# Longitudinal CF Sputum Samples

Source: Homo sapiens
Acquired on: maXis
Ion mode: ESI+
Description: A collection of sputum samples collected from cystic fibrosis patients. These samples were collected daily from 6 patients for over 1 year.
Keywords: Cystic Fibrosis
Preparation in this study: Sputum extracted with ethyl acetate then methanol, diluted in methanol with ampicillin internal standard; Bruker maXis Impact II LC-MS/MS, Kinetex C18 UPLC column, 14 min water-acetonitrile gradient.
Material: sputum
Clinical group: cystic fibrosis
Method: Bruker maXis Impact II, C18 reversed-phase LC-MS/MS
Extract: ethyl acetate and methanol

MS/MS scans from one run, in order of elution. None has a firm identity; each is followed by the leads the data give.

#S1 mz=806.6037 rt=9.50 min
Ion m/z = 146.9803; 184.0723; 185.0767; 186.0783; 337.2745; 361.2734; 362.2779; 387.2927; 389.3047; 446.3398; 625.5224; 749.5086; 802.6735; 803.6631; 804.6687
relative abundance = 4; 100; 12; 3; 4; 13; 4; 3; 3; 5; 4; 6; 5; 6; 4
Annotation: Tentative composition C47H85NO7P+. A better scan would help confirm this.
Peak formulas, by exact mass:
  361.2734 = C23H37O3+
  446.3398 = C24H49NO4P+

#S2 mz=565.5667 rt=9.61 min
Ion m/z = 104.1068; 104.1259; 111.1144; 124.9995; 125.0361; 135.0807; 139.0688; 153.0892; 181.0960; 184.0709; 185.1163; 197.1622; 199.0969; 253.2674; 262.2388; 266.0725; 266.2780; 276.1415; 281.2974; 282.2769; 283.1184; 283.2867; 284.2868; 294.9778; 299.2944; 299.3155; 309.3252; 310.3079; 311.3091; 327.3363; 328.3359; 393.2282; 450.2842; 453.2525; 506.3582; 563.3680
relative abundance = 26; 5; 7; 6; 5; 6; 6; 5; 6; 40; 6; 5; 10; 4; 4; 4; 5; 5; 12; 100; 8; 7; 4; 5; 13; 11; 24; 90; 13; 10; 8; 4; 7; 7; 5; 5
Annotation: Fragments with one fitting formula: 135.0807 C9H11O+, 104.1068 C5H14NO+. Commonly read as 104.1068 (choline), though other structures fit.

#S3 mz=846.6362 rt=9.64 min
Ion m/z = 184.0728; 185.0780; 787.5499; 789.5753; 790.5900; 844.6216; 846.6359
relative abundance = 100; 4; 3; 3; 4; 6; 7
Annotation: A weak lead: PC O-42:7, C50H88NO7P, [M+H]+. A better scan would help confirm this.

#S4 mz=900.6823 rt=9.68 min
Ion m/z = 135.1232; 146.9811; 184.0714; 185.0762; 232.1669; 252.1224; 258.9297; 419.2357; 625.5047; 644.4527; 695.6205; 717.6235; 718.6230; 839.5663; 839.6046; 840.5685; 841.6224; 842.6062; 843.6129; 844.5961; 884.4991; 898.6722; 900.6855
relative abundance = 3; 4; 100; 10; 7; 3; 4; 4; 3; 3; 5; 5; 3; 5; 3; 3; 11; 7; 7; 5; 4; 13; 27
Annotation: A weak lead: PC O-46:8, C54H94NO7P, [M+H]+.
Peak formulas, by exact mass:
  232.1669 = C15H22NO+
  842.6062 = C50H85NO7P+ loss of C4H10
  900.6855 = C54H95NO7P+ precursor

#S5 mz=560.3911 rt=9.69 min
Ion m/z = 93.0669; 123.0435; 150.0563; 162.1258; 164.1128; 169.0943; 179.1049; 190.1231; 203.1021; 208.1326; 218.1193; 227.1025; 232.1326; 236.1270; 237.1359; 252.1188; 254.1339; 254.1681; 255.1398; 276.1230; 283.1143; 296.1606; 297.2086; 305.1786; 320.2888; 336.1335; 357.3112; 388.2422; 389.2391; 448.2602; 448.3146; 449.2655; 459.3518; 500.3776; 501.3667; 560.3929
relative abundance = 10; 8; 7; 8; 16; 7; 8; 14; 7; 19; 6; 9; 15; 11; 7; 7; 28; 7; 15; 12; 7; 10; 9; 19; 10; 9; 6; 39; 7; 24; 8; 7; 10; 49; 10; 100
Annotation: Likely formula C31H55NO6 ([M+Na]+, ion C31H55NNaO6+). A better scan would help confirm this.
Peak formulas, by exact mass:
  123.0435 = C7H7O2+
  162.1258 = C11H16N+
  179.1049 = C11H15O2+
  203.1021 = C11H16NaO2+
  208.1326 = C12H18NO2+
  227.1025 = C13H16NaO2+
  232.1326 = C14H18NO2+
  236.1270 = C13H18NO3+
  237.1359 = C13H19NO3+•
  252.1188 = C11H19NNaO4+
  254.1339 = C11H21NNaO4+
  276.1230 = C15H18NO4+
  297.2086 = C20H27NO+•
  320.2888 = C19H39NNaO+
  357.3112 = C23H42NaO+
  388.2422 = C21H35NNaO4+ loss of C10H20O2
  560.3929 = C31H55NNaO6+ precursor

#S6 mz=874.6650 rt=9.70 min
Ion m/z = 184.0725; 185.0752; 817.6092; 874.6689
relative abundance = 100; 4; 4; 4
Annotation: Tentative composition C52H93NO7P+. A better scan would help confirm this.

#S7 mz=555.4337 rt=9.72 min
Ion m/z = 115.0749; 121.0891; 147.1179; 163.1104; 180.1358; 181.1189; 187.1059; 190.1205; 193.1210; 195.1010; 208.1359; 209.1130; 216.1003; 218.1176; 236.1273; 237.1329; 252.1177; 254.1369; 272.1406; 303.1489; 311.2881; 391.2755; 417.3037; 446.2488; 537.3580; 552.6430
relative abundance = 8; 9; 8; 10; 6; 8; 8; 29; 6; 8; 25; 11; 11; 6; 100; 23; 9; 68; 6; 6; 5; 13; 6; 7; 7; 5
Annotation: Tentative composition C31H59N2O6+. This ion alone may not settle the call.
Peak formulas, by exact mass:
  115.0749 = C6H11O2+
  163.1104 = C11H15O+
  187.1059 = C8H15N2O3+
  190.1205 = C12H16NO+
  193.1210 = C12H17O2+
  195.1010 = C11H15O3+
  209.1130 = C7H17N2O5+
  216.1003 = C13H14NO2+
  218.1176 = C13H16NO2+
  236.1273 = C13H18NO3+
  254.1369 = C13H20NO4+

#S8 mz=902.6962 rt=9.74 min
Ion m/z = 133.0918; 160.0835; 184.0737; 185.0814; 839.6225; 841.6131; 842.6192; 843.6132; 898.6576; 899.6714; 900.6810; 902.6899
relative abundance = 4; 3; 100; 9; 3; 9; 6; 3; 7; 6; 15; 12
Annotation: A weak lead: PC O-46:7, C54H96NO7P, [M+H]+. A better scan would help confirm this.

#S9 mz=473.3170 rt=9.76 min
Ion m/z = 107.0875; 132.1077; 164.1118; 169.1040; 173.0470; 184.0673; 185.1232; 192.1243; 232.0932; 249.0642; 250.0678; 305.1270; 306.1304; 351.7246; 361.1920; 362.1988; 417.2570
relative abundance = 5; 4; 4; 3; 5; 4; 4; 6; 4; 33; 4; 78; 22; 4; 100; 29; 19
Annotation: Likely formula C29H45O3P ([M+H]+, ion C29H46O3P+). Likely class: Benzene and substituted derivatives. A better scan would help confirm this.
Structure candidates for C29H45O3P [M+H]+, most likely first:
  bis(2,4-ditert-butylphenyl) methyl phosphite, COP(Oc1ccc(C(C)(C)C)cc1C(C)(C)C)Oc1ccc(C(C)(C)C)cc1C(C)(C)C, p=0.24
  CC(C)(C)c1ccc(OP(C)(=O)Oc2ccc(C(C)(C)C)cc2C(C)(C)C)c(C(C)(C)C)c1, p=0.07
  Cc1cc(C(C)(C)C)c(OP(O)Oc2ccc(C(C)(C)C)cc2C(C)(C)C)c(C(C)(C)C)c1, p=0.03
  other, p=0.66
Peak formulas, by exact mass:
  305.1270 = C17H22O3P+ loss of C12H24
  361.1920 = C21H30O3P+ loss of C8H16
  362.1988 = C21H31O3P+•

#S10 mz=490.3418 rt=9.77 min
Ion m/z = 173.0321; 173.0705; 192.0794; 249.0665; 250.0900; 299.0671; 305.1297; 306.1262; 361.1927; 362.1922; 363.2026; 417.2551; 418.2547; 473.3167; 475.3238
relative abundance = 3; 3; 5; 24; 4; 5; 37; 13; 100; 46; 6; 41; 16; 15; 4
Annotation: Tentative composition C29H49NO3P+.
Structure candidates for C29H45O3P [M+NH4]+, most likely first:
  CC(C)(C)c1ccc(OP(C)(=O)Oc2ccc(C(C)(C)C)cc2C(C)(C)C)c(C(C)(C)C)c1, p=0.24
  bis(2,4-ditert-butylphenyl) methyl phosphite, COP(Oc1ccc(C(C)(C)C)cc1C(C)(C)C)Oc1ccc(C(C)(C)C)cc1C(C)(C)C, p=0.07
  other, p=0.69
Peak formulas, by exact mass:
  192.0794 = C14H10N+
  249.0665 = C13H14O3P+
  305.1297 = C17H22O3P+ loss of C12H27N
  361.1927 = C21H30O3P+ loss of C8H19N
  417.2551 = C25H38O3P+ loss of C4H11N
  473.3167 = C29H46O3P+ loss of NH3

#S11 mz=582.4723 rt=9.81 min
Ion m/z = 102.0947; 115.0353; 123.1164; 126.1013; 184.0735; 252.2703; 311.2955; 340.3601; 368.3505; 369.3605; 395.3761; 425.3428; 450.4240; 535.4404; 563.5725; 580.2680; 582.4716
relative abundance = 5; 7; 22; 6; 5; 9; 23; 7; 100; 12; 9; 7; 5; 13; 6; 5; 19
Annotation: The ion is C34H64NO6+. A better scan would help confirm this.
Peak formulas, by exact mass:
  123.1164 = C9H15+
  368.3505 = C23H46NO2+
  582.4716 = C34H64NO6+ precursor

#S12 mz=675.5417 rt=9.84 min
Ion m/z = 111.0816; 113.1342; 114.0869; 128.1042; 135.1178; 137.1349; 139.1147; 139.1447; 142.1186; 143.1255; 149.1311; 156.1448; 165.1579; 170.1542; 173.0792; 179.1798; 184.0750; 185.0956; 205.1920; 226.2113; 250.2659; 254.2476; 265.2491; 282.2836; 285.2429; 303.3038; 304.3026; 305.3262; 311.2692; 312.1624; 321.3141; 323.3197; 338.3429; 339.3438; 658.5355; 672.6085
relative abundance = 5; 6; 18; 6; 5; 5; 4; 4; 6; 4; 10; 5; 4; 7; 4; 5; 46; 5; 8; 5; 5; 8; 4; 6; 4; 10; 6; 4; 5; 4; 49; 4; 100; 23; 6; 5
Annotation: Tentative composition C37H76N2O6P+.

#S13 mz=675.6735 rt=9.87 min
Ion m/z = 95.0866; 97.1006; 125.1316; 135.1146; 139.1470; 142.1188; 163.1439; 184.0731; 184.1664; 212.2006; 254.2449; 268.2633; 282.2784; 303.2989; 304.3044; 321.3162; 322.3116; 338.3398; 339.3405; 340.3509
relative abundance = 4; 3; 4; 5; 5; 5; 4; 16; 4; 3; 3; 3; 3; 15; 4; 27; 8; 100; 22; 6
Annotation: Tentative composition C44H87N2O2+.
Peak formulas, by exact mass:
  125.1316 = C9H17+
  139.1470 = C10H19+
  163.1439 = C7H19N2O2+
  303.2989 = C17H39N2O2+
  338.3398 = C22H44NO+

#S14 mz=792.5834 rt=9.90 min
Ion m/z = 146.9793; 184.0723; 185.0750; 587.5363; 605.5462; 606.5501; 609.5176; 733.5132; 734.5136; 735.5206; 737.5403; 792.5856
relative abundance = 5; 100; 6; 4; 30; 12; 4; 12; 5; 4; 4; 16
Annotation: Tentative composition C46H83NO7P+. A better scan would help confirm this.
Peak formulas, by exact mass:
  605.5462 = C39H73O4+ loss of C7H10NO3P
  733.5132 = C43H74O7P+ loss of C3H9N
  792.5856 = C46H83NO7P+ precursor

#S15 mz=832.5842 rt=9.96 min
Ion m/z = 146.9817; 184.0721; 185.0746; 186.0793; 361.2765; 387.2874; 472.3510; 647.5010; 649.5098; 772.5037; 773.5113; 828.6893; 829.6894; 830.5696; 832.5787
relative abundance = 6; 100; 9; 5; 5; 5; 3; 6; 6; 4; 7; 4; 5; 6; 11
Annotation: A weak lead: PC 40:7, C48H82NO8P, [M+H]+.
Peak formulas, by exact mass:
  387.2874 = C25H39O3+
  773.5113 = C45H74O8P+ loss of C3H9N
  832.5787 = C48H83NO8P+ precursor

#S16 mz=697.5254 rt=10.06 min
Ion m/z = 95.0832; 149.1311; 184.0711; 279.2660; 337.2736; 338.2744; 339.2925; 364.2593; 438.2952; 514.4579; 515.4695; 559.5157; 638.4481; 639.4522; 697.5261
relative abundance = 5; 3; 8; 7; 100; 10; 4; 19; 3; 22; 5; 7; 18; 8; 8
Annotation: The ion is C37H75N2NaO6P+.
Peak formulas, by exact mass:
  638.4481 = C34H66NNaO6P+ loss of C3H9N
  697.5261 = C37H75N2NaO6P+ precursor
